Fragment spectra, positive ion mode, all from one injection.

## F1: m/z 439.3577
m=279.040 h=1000
m=335.030 h=683
m=133.101 h=403 (C10H13+)
m=135.117 h=327 (C10H15+)
m=201.165 h=321 (C15H21+)
m=159.116 h=302
m=147.117 h=285 (C11H15+)
m=261.029 h=256
m=95.086 h=254 (C7H11+)
m=161.133 h=249 (C12H17+)
m=187.149 h=232 (C14H19+)
m=421.349 h=232 (C30H45O+ (loss of H2O))
m=175.150 h=227 (C13H19+)
m=203.180 h=213 (C15H23+)
m=189.164 h=207 (C14H21+)
m=439.359 h=207 (C30H47O2+ (precursor))
m=107.085 h=188 (C8H11+)
m=109.100 h=187 (C8H13+)
m=149.131 h=183
m=145.100 h=177 (C11H13+)
m=215.181 h=170 (C16H23+)
m=427.212 h=166
Best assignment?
The ion is C30H47O2+. Eluted at 340 s.

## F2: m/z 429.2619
m=429.262 h=1000 (C24H38NaO5+ (precursor))
m=355.260 h=77 (C22H36NaO2+ (loss of C2H2O3))
m=427.237 h=76
m=353.250 h=60 (C24H33O2+ (loss of H5NaO3))
m=354.251 h=47
m=159.118 h=37 (C12H15+)
m=335.233 h=36
m=371.261 h=35 (C24H35O3+ (loss of H3NaO2))
m=147.117 h=29 (C11H15+)
m=161.133 h=27 (C12H17+)
m=133.100 h=24
m=313.180 h=24 (C18H26NaO3+ (loss of C6H12O2))
m=135.116 h=24
m=245.156 h=23 (C16H21O2+ (loss of C8H17NaO3))
m=175.117 h=21
m=143.088 h=20
m=356.270 h=19
m=371.210 h=17
m=107.084 h=17
m=293.229 h=15 (C22H29+ (loss of C2H9NaO5))
m=158.089 h=15
m=410.202 h=15
Annotation?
Tentative composition C24H38NaO5+. Eluted at 309 s.

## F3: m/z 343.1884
m=155.083 h=1000 (C7H11N2O2+ (loss of C10H12N4))
m=130.066 h=934 (C9H8N+)
m=284.140 h=841 (C16H18N3O2+ (loss of CH5N3))
m=343.189 h=540 (C17H23N6O2+ (precursor))
m=153.068 h=385 (C7H9N2O2+ (loss of C10H14N4))
m=136.077 h=311 (C8H10NO+)
m=170.061 h=230 (C11H8NO+ (loss of C6H15N5O))
m=285.142 h=158
m=132.081 h=156 (C9H10N+)
m=326.162 h=145 (C17H20N5O2+ (loss of NH3))
m=84.046 h=120 (C4H6NO+)
m=86.095 h=118
m=259.120 h=117 (C13H15N4O2+ (loss of C4H8N2))
m=302.125 h=117
m=231.098 h=117 (C10H11N6O+ (loss of C7H12O))
m=197.102 h=92
m=110.071 h=85 (C5H8N3+)
m=130.087 h=81 (C6H12NO2+)
m=239.114 h=80
m=116.070 h=78
m=159.095 h=77
m=283.157 h=73 (C16H19N4O+ (loss of CH4N2O))
Identity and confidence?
Tentative composition C17H23N6O2+. Eluted at 156 s.
Structure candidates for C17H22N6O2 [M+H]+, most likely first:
- 0.18 NC(N)=NCCCC1NC(=O)C(Cc2c[nH]c3ccccc23)NC1=O
- 0.82 not listed

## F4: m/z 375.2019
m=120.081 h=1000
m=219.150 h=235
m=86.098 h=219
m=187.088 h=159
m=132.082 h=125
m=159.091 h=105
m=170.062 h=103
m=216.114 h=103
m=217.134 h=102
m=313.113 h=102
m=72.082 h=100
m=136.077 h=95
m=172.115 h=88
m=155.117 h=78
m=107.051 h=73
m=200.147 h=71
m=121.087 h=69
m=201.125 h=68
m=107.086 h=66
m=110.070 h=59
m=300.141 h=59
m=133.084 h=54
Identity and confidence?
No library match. No formula scored well. Fragments with one fitting formula: 132.082 C9H10N+, 120.081 C8H10N+, 86.098 C5H12N+, 72.082 C4H10N+. Eluted at 231 s.

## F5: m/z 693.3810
m=328.188 h=1000 (C15H26N3O5+)
m=136.076 h=924 (C8H10NO+)
m=350.135 h=776
m=229.119 h=535
m=120.081 h=453 (C8H10N+)
m=261.161 h=419 (C15H21N2O2+)
m=463.222 h=373 (C22H31N4O7+)
m=233.163 h=366
m=475.255 h=361
m=447.260 h=289
m=351.135 h=242
m=588.343 h=225 (C30H46N5O7+ (loss of C3H7NO3))
m=362.171 h=211
m=201.123 h=190
m=476.262 h=167
m=72.080 h=161 (C4H10N+)
m=329.189 h=161
m=86.097 h=149 (C5H12N+)
m=489.267 h=145
m=159.090 h=130
m=159.114 h=128 (C7H15N2O2+)
m=396.255 h=120 (C25H34NO3+)
What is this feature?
Likely formula C33H52N6O10 ([M+H]+, ion C33H53N6O10+). Eluted at 243 s.

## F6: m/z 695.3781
m=159.093 h=1000 (C10H11N2+)
m=130.066 h=681 (C9H8N+)
m=245.131 h=408 (C14H17N2O2+)
m=235.117 h=382
m=217.136 h=340 (C13H17N2O+)
m=345.108 h=339
m=136.077 h=234 (C8H10NO+)
m=86.096 h=228 (C5H12N+)
m=461.275 h=222
m=120.083 h=217
m=344.198 h=187 (C19H26N3O3+)
m=147.112 h=185
m=187.146 h=171 (C9H19N2O2+)
m=458.187 h=162
m=302.099 h=156
m=234.133 h=151
m=504.321 h=146
m=246.127 h=145 (C18H16N+)
m=331.154 h=143
m=212.105 h=143 (C9H14N3O3+)
m=110.070 h=138
m=201.125 h=132 (C9H17N2O3+)
What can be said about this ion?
Likely formula C36H50N6O8 ([M+H]+, ion C36H51N6O8+). This scan alone may not settle the call. Eluted at 250 s.
Structure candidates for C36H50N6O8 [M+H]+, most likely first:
- 0.20 CC(NC(=O)C(N)Cc1ccc(O)cc1)C(=O)N1CCCC1C(=O)NC(Cc1ccccc1)C(=O)NC(C(=O)NC(C(=O)O)C(C)C)C(C)C (in silico)
- 0.80 not listed

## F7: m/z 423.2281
m=120.081 h=1000 (C8H10N+)
m=86.097 h=377 (C5H12N+)
m=156.079 h=354
m=201.124 h=196 (C9H17N2O3+)
m=110.071 h=177 (C5H8N3+)
m=253.132 h=136 (C11H17N4O3+ (loss of C9H14O3))
m=136.077 h=116 (C8H10NO+)
m=147.113 h=111 (C6H15N2O2+)
m=235.121 h=106
m=244.095 h=100 (C9H14N3O5+ (loss of C11H17NO))
m=70.067 h=98 (C4H8N+)
m=159.091 h=96
m=121.086 h=89
m=117.069 h=86 (C9H9+)
m=177.103 h=78 (C10H13N2O+)
m=279.174 h=70
m=84.081 h=69 (C5H10N+)
m=130.087 h=67 (C6H12NO2+)
m=187.076 h=67 (C12H11O2+)
m=226.086 h=57
m=102.055 h=56 (C4H8NO2+)
m=292.129 h=56 (C14H18N3O4+ (loss of C6H13NO2))
What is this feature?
Tentative composition C20H31N4O6+. This ion alone may not settle the call. Eluted at 221 s.

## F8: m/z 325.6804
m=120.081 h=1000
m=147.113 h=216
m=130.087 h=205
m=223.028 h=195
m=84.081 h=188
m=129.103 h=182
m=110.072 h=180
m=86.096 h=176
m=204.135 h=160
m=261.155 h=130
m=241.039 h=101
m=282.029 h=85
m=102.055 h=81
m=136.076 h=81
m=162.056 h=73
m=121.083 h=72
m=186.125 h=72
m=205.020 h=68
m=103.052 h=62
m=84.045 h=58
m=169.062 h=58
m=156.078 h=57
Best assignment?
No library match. No formula scored well. Fragments with one fitting formula: 120.081 C8H10N+, 102.055 C4H8NO2+, 86.096 C5H12N+, 84.081 C5H10N+, 84.045 C4H6NO+. Eluted at 173 s.

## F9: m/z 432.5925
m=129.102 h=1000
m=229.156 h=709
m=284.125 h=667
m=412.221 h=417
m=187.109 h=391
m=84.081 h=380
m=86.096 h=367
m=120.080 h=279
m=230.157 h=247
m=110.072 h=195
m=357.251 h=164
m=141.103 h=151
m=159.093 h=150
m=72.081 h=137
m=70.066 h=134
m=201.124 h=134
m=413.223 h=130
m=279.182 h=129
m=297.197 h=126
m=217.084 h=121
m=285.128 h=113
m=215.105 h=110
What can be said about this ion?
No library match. No formula scored well. Fragments with one fitting formula: 86.096 C5H12N+, 84.081 C5H10N+, 72.081 C4H10N+, 70.066 C4H8N+. Eluted at 218 s.

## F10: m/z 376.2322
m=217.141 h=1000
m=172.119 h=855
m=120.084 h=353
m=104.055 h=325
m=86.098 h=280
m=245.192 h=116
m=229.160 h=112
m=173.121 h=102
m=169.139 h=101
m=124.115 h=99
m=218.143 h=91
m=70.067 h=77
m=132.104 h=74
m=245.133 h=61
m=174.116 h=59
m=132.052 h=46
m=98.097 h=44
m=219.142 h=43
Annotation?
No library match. No formula scored well. Fragments with one fitting formula: 172.119 C6H14N5O+, 86.098 C5H12N+, 70.067 C4H8N+. Eluted at 225 s.

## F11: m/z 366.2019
m=136.077 h=1000 (C8H10NO+)
m=130.085 h=448
m=120.082 h=397 (C8H10N+)
m=147.114 h=343 (C6H15N2O2+)
m=110.071 h=326 (C5H8N3+)
m=86.096 h=301 (C5H12N+)
m=129.103 h=288 (C6H13N2O+)
m=84.045 h=277 (C4H6NO+)
m=84.082 h=234 (C5H10N+)
m=167.085 h=163
m=240.099 h=162 (C10H14N3O4+ (loss of C8H14O))
m=282.031 h=149
m=156.077 h=144 (C6H10N3O2+)
m=162.056 h=144 (C9H8NO2+)
m=264.016 h=111
m=223.110 h=108 (C11H15N2O3+ (loss of C7H13NO2))
m=246.182 h=108 (C11H24N3O3+ (loss of C7H4O2))
m=155.081 h=100
m=223.030 h=100
m=171.079 h=97
m=212.103 h=96 (C9H14N3O3+ (loss of C9H14O2))
m=197.128 h=94 (C10H17N2O2+ (loss of C8H11NO3))
What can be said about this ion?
Likely formula C18H27N3O5 ([M+H]+, ion C18H28N3O5+). Eluted at 170 s.

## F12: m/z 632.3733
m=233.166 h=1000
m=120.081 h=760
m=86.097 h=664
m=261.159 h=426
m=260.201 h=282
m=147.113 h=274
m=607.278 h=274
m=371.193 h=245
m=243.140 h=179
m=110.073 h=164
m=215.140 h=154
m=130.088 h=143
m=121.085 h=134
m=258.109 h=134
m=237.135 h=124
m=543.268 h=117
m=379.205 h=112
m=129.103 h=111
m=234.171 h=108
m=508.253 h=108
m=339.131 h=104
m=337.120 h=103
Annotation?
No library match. No formula scored well. Fragments with one fitting formula: 147.113 C6H15N2O2+, 130.088 C6H12NO2+, 120.081 C8H10N+, 86.097 C5H12N+. Eluted at 273 s.

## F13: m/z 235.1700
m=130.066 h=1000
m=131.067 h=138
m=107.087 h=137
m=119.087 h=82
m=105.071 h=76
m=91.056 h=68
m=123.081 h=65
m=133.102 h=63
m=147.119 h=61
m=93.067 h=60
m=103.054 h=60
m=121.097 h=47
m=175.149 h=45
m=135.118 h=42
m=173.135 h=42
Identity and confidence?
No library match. No formula scored well. Fragments with one fitting formula: 133.102 C10H13+, 119.087 C9H11+, 107.087 C8H11+, 105.071 C8H9+, 91.056 C7H7+. Eluted at 200 s.

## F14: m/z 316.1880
m=229.156 h=1000 (C11H21N2O3+ (loss of C3H5NO2))
m=70.066 h=565 (C4H8N+)
m=157.097 h=539 (C7H13N2O2+ (loss of C7H13NO3))
m=86.098 h=290 (C5H12N+)
m=110.071 h=277 (C5H8N3+)
m=84.080 h=273 (C5H10N+)
m=274.034 h=152
m=208.004 h=124
m=114.067 h=113 (C4H8N3O+)
m=230.159 h=111
m=136.075 h=109 (C8H10NO+ (loss of C6H16N2O4))
m=269.190 h=106
m=185.095 h=104
m=314.206 h=95
m=129.104 h=86 (C6H13N2O+ (loss of C8H13NO4))
m=175.119 h=85
m=120.082 h=74 (C8H10N+ (loss of C6H16N2O5))
m=195.076 h=73
m=215.147 h=72
m=185.075 h=67
m=203.100 h=66
m=84.045 h=64 (C4H6NO+)
Annotation?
Likely formula C14H25N3O5 ([M+H]+, ion C14H26N3O5+). Eluted at 161 s.
Structure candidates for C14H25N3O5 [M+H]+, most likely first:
- 0.40 Ser-Pro-Ile, CCC(C)C(NC(=O)C1CCCN1C(=O)C(N)CO)C(=O)O
- 0.10 Ser-Pro-Leu, CC(C)CC(NC(=O)C1CCCN1C(=O)C(N)CO)C(=O)O
- 0.50 not listed

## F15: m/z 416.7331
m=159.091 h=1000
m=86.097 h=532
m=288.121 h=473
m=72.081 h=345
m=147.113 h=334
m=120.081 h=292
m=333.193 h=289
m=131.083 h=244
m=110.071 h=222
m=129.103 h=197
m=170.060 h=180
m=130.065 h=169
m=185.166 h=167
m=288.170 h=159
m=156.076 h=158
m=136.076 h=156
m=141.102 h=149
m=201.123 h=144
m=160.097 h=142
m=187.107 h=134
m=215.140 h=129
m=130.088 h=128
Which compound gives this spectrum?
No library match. No formula scored well. Fragments with one fitting formula: 147.113 C6H15N2O2+, 130.088 C6H12NO2+, 86.097 C5H12N+, 72.081 C4H10N+. Eluted at 207 s.

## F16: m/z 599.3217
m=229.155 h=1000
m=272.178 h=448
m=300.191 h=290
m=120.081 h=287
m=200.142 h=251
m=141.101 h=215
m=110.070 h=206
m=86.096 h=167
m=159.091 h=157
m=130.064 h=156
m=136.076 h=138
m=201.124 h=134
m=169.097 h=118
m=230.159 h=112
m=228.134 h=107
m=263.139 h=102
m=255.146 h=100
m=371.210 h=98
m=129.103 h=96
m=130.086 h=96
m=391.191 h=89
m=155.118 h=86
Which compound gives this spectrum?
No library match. No formula scored well. Fragments with one fitting formula: 86.096 C5H12N+. Eluted at 250 s.

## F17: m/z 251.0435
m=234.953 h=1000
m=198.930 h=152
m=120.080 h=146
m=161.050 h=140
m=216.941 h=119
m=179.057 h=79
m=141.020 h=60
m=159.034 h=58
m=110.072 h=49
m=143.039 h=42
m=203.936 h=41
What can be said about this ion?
Likely inorganic or metal-containing ion. Eluted at 111 s.

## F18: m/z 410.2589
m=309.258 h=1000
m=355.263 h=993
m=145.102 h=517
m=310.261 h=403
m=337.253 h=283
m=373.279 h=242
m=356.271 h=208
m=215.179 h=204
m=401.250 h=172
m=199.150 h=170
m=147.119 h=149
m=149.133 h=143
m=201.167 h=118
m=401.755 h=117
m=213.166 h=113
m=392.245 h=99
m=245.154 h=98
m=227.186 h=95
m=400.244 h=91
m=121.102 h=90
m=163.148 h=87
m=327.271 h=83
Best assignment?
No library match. No formula scored well. Fragments with one fitting formula: 149.133 C11H17+, 145.102 C11H13+, 121.102 C9H13+. Eluted at 358 s.

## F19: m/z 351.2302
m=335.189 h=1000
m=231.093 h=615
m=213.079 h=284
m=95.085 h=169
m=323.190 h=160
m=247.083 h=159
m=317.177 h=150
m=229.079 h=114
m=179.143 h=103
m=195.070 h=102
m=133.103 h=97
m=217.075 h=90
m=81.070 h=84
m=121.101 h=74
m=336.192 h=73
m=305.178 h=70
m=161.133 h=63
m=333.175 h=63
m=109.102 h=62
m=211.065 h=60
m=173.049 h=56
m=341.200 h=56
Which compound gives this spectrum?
The ion is C24H31O2+. May be an in-source fragment. Some main peaks are unassigned, so the spectrum may be mixed. Eluted at 348 s.

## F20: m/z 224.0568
m=162.057 h=1000 (C9H8NO2+ (loss of CH2O3))
m=144.046 h=208 (C9H6NO+ (loss of CH4O4))
m=134.061 h=197 (C8H8NO+ (loss of C2H2O4))
m=116.050 h=139 (C8H6N+ (loss of C2H4O5))
m=174.987 h=119
m=163.061 h=82
m=164.037 h=82
m=184.974 h=46
Identity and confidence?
Likely formula C10H9NO5 ([M+H]+, ion C10H10NO5+). Eluted at 47 s.
Structure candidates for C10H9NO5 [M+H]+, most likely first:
- 0.45 2,3-dihydro-3,5-dihydroxy-2-oxo-3-indoleacetic acid, O=C(O)CC1(O)C(=O)Nc2ccc(O)cc21
- 0.55 not listed

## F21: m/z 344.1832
m=229.155 h=1000 (C11H21N2O3+ (loss of C4H5NO3))
m=70.066 h=558 (C4H8N+)
m=239.140 h=542 (C12H19N2O3+ (loss of C3H7NO3))
m=185.092 h=472 (C8H13N2O3+ (loss of C7H13NO3))
m=125.070 h=411 (C6H9N2O+)
m=196.062 h=301 (C9H10NO4+ (loss of C6H16N2O2))
m=309.150 h=279
m=129.104 h=278 (C6H13N2O+)
m=136.077 h=246 (C8H10NO+)
m=110.072 h=205 (C5H8N3+)
m=86.098 h=187 (C5H12N+)
m=84.082 h=157 (C5H10N+)
m=213.088 h=136 (C9H13N2O4+ (loss of C6H13NO2))
m=130.064 h=125
m=167.083 h=120 (C8H11N2O2+ (loss of C7H15NO4))
m=88.038 h=113
m=120.079 h=112
m=105.034 h=111 (C7H5O+)
m=147.114 h=99 (C6H15N2O2+ (loss of C9H11NO4))
m=116.071 h=99 (C5H10NO2+)
m=267.135 h=97 (C13H19N2O4+ (loss of C2H7NO2))
m=130.087 h=92 (C6H12NO2+)
What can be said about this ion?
[M+H]+ of C15H25N3O6; a weak lead is Asp-Pro-Ile, CCC(C)C(NC(=O)C1CCCN1C(=O)C(N)CC(=O)O)C(=O)O or something close to it. Eluted at 164 s.
Structure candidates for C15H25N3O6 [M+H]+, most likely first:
- 0.16 Asp-Pro-Ile, CCC(C)C(NC(=O)C1CCCN1C(=O)C(N)CC(=O)O)C(=O)O
- 0.12 Asp-Pro-Leu, CC(C)CC(NC(=O)C1CCCN1C(=O)C(N)CC(=O)O)C(=O)O
- 0.72 not listed

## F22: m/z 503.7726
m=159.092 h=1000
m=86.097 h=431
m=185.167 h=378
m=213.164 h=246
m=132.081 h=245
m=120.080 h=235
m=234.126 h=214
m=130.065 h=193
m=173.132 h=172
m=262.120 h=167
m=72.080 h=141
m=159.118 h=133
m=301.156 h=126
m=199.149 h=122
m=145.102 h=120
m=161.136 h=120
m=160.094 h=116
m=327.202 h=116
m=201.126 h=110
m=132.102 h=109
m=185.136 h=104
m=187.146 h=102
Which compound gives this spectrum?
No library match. No formula scored well. Fragments with one fitting formula: 159.118 C12H15+, 145.102 C11H13+, 132.081 C9H10N+, 86.097 C5H12N+, 72.080 C4H10N+. Eluted at 274 s.

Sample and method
Species: Mus musculus
MS platform: maXis
Preparation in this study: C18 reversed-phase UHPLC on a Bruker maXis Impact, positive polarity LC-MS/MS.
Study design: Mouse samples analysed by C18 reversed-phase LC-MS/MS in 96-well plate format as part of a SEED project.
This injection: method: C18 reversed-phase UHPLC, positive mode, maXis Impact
Project: SEED - select analysis files
